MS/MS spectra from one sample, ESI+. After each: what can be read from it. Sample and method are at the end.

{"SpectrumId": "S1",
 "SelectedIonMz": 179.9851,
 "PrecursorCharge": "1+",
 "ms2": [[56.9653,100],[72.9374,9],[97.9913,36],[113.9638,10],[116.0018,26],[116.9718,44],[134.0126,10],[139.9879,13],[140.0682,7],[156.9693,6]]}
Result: Reads as inorganic or metal-containing ion. Confidence 0.80. RT 324 s.

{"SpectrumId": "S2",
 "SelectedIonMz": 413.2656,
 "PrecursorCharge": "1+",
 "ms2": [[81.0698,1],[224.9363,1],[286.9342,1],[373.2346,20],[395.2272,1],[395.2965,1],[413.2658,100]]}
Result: Tentative composition C24H38NaO4+. Confidence 0.83. RT 306 s.
Fragment ions: 373.2346 C21H34NaO4+ (loss of C3H4); 413.2658 C24H38NaO4+ (precursor)

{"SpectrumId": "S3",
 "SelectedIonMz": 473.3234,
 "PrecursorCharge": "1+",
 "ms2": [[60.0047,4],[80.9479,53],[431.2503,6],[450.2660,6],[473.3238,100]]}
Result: Tentative composition C29H45O5+. A better scan would help confirm this. RT 310 s.

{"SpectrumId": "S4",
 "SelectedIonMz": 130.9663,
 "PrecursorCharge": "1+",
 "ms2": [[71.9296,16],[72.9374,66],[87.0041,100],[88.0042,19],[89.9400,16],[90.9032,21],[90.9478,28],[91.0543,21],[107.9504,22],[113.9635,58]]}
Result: Reads as inorganic or metal-containing ion. Confidence 0.80. RT 319 s.

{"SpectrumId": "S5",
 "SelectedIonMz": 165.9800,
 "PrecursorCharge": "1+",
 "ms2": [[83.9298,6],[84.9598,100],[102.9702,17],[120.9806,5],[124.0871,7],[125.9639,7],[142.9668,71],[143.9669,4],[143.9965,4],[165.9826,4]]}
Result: Reads as inorganic or metal-containing ion. Confidence 0.80. RT 328 s.

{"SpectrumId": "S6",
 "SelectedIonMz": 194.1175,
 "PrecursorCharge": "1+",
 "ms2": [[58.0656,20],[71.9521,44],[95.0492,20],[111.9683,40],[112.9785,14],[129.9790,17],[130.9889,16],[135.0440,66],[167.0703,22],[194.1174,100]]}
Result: C11H16NO2+; most likely C11H16NO2 as [M]+. No structure assigned. RT 334 s.

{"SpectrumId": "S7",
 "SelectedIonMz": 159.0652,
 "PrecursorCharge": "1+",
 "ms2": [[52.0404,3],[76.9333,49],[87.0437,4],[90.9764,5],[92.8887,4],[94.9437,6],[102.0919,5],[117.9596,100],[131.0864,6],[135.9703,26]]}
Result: Reads as inorganic or metal-containing ion. Confidence 0.80. RT 339 s.

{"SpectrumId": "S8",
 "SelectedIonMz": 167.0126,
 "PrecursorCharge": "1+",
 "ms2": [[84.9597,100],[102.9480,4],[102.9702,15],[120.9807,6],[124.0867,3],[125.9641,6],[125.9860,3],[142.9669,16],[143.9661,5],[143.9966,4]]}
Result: Reads as inorganic or metal-containing ion. Confidence 0.80. RT 324 s.

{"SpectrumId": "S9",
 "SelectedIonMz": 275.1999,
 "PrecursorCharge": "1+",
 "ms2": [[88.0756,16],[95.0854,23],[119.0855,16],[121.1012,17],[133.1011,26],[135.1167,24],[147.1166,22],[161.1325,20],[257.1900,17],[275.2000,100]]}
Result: Losses from the precursor: H2O to 257.1900. Small ions: 161.1325 C12H17+, 147.1166 C11H15+, 135.1167 C10H15+, 133.1011 C10H13+, 121.1012 C9H13+, 119.0855 C9H11+, 95.0854 C7H11+. RT 308 s.

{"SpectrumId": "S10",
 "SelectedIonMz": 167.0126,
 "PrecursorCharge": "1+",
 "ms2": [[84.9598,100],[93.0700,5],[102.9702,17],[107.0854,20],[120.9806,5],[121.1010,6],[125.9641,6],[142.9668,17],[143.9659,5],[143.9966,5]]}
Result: Reads as inorganic or metal-containing ion. Confidence 0.80. RT 291 s.

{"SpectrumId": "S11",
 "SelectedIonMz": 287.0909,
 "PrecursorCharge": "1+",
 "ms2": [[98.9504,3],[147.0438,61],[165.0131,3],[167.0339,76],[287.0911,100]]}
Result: Likely Sakuranetin, COc1cc(O)c2c(c1)OC(c1ccc(O)cc1)CC2=O or a close isomer (C16H14O5, [M+H]+). Confidence 0.81. RT 299 s.
Candidates for C16H14O5 [M+H]+, with the chance of each: Sakuranetin, COc1cc(O)c2c(c1)OC(c1ccc(O)cc1)CC2=O: 38%; Helichrysetin, COc1cc(O)cc(O)c1C(=O)C=Cc1ccc(O)cc1: 11%; COc1cc(O)cc2c1C(=O)CC(c1ccc(O)cc1)O2: 7%; COc1cc(O)cc2c1OC(c1ccc(O)cc1)CC2=O: 7%; Poriol, Cc1c(O)cc2c(c1O)C(=O)CC(c1ccc(O)cc1)O2: 4%; not listed: 33%
Fragment ions: 147.0438 C9H7O2+; 167.0339 C8H7O4+; 287.0911 C16H15O5+ (precursor)

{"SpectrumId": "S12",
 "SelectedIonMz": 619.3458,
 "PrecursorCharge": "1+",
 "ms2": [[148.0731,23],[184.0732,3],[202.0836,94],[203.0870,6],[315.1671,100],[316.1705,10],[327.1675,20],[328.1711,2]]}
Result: [M+Na]+ of C33H48N4O6, probably Stercobilinogen, CCC1C(=O)NC(Cc2[nH]c(Cc3[nH]c(CC4NC(=O)C(C)C4CC)c(C)c3CCC(=O)O)c(CCC(=O)O)c2C)C1C. Confidence 0.77. RT 309 s.
Candidates for C33H48N4O6 [M+Na]+, with the chance of each: Stercobilinogen, CCC1C(=O)NC(Cc2[nH]c(Cc3[nH]c(CC4NC(=O)C(C)C4CC)c(C)c3CCC(=O)O)c(CCC(=O)O)c2C)C1C: 77%; not listed: 23%
Fragment ions: 148.0731 C7H11NNaO+; 202.0836 C10H13NNaO2+

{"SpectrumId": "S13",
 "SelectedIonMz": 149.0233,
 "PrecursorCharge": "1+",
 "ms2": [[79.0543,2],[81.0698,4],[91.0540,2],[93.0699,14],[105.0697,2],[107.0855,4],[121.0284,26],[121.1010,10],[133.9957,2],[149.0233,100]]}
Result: The ion is C8H5O3+. RT 299 s.

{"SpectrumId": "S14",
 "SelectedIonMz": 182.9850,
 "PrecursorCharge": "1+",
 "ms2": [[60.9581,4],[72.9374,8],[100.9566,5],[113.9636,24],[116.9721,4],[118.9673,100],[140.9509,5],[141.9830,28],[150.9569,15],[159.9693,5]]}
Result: Reads as inorganic or metal-containing ion. Confidence 0.80. RT 293 s.

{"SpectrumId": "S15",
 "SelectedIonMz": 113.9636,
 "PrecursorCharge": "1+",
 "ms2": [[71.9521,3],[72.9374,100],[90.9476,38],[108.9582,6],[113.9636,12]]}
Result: Probably not a sample metabolite as such: iron adduct ion, FeC2H4NO+. Confidence 0.97. RT 307 s.

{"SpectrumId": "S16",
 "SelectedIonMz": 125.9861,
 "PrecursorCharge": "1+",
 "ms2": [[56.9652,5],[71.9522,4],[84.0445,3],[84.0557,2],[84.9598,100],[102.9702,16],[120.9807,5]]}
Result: Probably not a sample metabolite as such: calcium adduct ion, CaC3H4NO2+. Confidence 0.65. RT 303 s.

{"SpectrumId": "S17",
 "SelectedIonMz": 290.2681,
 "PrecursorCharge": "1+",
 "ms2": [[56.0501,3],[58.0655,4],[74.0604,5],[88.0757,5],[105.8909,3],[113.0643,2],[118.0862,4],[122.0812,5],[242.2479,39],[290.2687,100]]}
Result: C16H36NO3+; most likely C16H35NO3 as [M+H]+. No structure assigned. Likely class: Organonitrogen compounds. Confidence 0.87. RT 309 s.
Candidates for C16H35NO3 [M+H]+, with the chance of each: N,N-bis(2-hydroxyethyl)dodecan-1-amine oxide, CCCCCCCCCCCC[N+]([O-])(CCO)CCO: 49%; not listed: 51%
Fragment ions: 56.0501 C3H6N+; 58.0655 C3H8N+; 74.0604 C3H8NO+; 88.0757 C4H10NO+; 118.0862 C5H12NO2+; 122.0812 C4H12NO3+; 242.2479 C15H32NO+ (loss of CH4O2); 290.2687 C16H36NO3+ (precursor)

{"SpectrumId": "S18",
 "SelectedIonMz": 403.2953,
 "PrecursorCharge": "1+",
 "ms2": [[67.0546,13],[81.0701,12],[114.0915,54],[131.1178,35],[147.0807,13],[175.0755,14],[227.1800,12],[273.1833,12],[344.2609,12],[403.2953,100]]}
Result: Tentative composition C24H39N2O3+. Confidence 0.60. RT 316 s.
Fragment ions: 67.0546 C5H7+; 81.0701 C6H9+; 114.0915 C6H12NO+; 131.1178 C6H15N2O+; 147.0807 C10H11O+; 175.0755 C11H11O2+; 227.1800 C17H23+; 403.2953 C24H39N2O3+ (precursor)

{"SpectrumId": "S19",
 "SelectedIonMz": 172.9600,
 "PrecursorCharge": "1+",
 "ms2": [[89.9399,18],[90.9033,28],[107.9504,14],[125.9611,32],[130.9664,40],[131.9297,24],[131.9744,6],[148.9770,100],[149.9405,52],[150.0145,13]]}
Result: Reads as inorganic or metal-containing ion. Confidence 0.80. RT 329 s.

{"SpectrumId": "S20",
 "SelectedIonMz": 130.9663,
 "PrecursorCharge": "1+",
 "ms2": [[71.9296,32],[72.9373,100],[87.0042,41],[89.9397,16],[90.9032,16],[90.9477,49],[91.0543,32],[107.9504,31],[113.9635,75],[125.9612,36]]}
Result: Reads as inorganic or metal-containing ion. Confidence 0.80. RT 295 s.

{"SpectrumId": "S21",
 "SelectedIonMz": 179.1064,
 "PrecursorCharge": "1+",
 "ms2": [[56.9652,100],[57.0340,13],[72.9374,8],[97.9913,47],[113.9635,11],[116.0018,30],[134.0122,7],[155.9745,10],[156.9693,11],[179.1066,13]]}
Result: The ion is C11H15O2+. A better scan would help confirm this. Much of the strong signal is not assigned to this ion. RT 302 s.

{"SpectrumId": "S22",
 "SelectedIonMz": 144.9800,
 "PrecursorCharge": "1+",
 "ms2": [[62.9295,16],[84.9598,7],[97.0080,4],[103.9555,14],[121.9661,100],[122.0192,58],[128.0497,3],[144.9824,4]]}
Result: Reads as inorganic or metal-containing ion. Confidence 0.80. RT 337 s.

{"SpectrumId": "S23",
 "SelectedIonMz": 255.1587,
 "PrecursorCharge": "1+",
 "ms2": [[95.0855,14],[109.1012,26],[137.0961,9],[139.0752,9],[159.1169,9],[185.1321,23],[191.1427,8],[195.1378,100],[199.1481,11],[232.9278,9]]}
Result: C14H23O4+; most likely C14H22O4 as [M+H]+. No structure assigned. Confidence 0.75. RT 286 s.
Fragment ions: 95.0855 C7H11+; 109.1012 C8H13+; 137.0961 C9H13O+; 139.0752 C8H11O2+; 159.1169 C12H15+ (loss of C2H8O4); 191.1427 C13H19O+ (loss of CH2O2 + H2O); 195.1378 C12H19O2+ (loss of C2H4O2)

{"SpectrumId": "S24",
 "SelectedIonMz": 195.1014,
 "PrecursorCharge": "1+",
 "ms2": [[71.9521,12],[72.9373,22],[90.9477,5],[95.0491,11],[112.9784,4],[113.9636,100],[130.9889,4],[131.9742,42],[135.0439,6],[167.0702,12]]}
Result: C11H15O3+; most likely C11H14O3 as [M+H]+. No structure assigned. Much of the strong signal is not assigned to this ion. RT 331 s.

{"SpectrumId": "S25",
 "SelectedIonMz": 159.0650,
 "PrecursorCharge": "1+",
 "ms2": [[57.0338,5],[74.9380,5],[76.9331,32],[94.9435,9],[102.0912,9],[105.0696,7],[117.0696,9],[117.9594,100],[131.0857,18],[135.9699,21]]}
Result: Reads as inorganic or metal-containing ion. Confidence 0.80. RT 318 s.

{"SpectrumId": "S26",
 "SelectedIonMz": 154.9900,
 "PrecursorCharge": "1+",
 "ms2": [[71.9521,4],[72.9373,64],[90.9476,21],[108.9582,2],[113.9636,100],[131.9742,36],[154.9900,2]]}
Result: Reads as inorganic or metal-containing ion. Confidence 0.80. RT 314 s.

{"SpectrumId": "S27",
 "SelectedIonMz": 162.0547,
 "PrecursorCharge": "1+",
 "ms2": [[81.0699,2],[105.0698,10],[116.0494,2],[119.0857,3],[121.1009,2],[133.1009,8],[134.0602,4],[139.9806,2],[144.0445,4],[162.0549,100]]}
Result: C9H8NO2+; most likely C9H7NO2 as [M+H]+. No structure assigned. RT 320 s.

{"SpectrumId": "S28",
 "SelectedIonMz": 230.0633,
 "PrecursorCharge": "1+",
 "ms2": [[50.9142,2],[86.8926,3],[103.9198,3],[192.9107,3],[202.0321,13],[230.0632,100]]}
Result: Tentative composition C13H12NOS+. Confidence 0.64. RT 314 s.
Fragment ions: 202.0321 C11H8NOS+ (loss of C2H4); 230.0632 C13H12NOS+ (precursor)

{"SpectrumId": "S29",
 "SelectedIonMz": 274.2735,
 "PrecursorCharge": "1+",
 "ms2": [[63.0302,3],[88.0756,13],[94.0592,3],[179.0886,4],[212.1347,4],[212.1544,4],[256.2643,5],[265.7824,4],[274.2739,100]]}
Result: The ion is C16H36NO2+. RT 324 s.

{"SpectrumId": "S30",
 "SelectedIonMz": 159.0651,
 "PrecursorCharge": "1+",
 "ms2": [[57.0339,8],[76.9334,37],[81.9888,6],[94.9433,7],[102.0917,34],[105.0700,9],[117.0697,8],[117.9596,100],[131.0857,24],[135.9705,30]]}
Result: Reads as inorganic or metal-containing ion. A better scan would help confirm this. Confidence 0.78. RT 285 s.

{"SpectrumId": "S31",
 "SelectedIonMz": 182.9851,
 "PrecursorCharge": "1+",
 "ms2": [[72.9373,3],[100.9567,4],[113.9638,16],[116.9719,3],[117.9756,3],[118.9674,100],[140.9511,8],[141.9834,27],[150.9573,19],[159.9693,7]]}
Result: Reads as inorganic or metal-containing ion. Confidence 0.80. RT 334 s.

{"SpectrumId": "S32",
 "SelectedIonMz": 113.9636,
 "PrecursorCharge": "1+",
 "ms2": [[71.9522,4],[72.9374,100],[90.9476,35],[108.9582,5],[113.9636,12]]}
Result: Probably not a sample metabolite as such: iron adduct ion, FeC2H4NO+. Confidence 0.97. RT 282 s.

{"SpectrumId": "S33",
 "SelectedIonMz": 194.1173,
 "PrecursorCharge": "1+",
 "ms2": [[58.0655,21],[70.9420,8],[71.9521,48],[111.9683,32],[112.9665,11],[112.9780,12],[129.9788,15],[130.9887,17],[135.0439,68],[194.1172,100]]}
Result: C11H16NO2+; most likely C11H16NO2 as [M]+. No structure assigned. RT 311 s.

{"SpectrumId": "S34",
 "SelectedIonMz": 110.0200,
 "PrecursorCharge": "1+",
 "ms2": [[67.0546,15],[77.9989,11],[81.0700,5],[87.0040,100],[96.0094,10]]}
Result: Probably not a sample metabolite as such: magnesium adduct ion, MgC2H4N3O+. A better scan would help confirm this. Confidence 0.90. RT 310 s.

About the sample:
Organism: Rattus
Acquired on: Q Exactive
Preparation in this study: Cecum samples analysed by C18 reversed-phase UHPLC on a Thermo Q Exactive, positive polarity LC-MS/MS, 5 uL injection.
Material: cecum
Method: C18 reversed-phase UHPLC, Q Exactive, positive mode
Dataset: SEED - Rat Cecum
Repository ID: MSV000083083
